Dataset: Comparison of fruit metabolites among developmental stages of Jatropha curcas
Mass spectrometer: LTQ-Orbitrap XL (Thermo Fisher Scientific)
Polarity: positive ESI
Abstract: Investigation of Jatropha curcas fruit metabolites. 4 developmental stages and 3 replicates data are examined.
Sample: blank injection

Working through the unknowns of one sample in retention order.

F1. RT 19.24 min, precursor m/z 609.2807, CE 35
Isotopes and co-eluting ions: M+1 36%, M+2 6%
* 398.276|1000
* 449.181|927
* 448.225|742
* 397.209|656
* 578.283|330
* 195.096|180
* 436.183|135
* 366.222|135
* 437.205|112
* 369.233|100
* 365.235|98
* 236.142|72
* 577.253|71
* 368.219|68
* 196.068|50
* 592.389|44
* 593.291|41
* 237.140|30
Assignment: Ion formula probably C33H41N2O9+.
Assigned peaks: m/z 195.096 C6H15N2O5+; m/z 236.142 C17H18N+; m/z 366.222 C27H28N+; m/z 369.233 C26H29N2+; m/z 437.205 C25H29N2O5+; m/z 448.225 C31H30NO2+; m/z 449.181 C23H29O9+; m/z 577.253 C32H37N2O8+ (CH4O lost)

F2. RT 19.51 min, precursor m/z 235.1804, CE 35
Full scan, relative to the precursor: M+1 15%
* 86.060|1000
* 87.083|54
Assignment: Ion formula probably C14H23N2O+.
Assigned peaks: m/z 86.060 C4H8NO+

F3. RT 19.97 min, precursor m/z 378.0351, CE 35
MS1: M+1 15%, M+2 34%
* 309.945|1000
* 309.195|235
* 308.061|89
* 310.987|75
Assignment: Reads as inorganic or metal-containing ion. This scan alone may not settle the call.

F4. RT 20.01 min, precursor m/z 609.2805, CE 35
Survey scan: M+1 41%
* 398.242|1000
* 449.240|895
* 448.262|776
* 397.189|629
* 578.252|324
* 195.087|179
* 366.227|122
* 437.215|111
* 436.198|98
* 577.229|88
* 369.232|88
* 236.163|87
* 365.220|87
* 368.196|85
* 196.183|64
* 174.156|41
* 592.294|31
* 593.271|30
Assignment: [M+H]+ of C33H40N2O9; best candidate, uncertain: Reserpine, COC(=O)C1C2CC3c4[nH]c5cc(OC)ccc5c4CCN3CC2CC(OC(=O)c2cc(OC)c(OC)c(OC)c2)C1OC. This scan alone may not settle the call.
Chance of each structure for C33H40N2O9 [M+H]+: 52% Reserpine, COC(=O)C1C2CC3c4[nH]c5cc(OC)ccc5c4CCN3CC2CC(OC(=O)c2cc(OC)c(OC)c(OC)c2)C1OC; 11% Methoserpidine, COC(=O)C1C2CC3c4[nH]c5ccc(OC)cc5c4CCN3CC2CC(OC(=O)c2cc(OC)c(OC)c(OC)c2)C1OC; 37% other
Assigned peaks: m/z 195.087 C7H15O6+; m/z 236.163 C14H22NO2+; m/z 366.227 C20H32NO5+; m/z 369.232 C26H29N2+; m/z 436.198 C22H30NO8+; m/z 448.262 C32H34NO+

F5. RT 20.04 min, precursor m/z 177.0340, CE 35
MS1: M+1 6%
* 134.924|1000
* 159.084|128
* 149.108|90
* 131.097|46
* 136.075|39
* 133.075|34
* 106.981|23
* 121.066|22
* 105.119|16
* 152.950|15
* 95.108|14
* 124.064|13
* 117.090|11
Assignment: Reads as inorganic or metal-containing ion.

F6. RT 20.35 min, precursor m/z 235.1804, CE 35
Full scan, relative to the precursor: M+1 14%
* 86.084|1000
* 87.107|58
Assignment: Ion formula probably C14H23N2O+.

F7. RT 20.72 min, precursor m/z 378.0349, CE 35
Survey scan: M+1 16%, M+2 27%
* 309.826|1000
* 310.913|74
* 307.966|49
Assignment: Reads as inorganic or metal-containing ion. This scan alone may not settle the call.

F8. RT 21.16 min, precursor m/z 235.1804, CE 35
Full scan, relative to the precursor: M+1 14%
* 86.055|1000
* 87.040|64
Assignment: Ion formula probably C14H23N2O+. Some main peaks are unassigned, so the spectrum may be mixed.
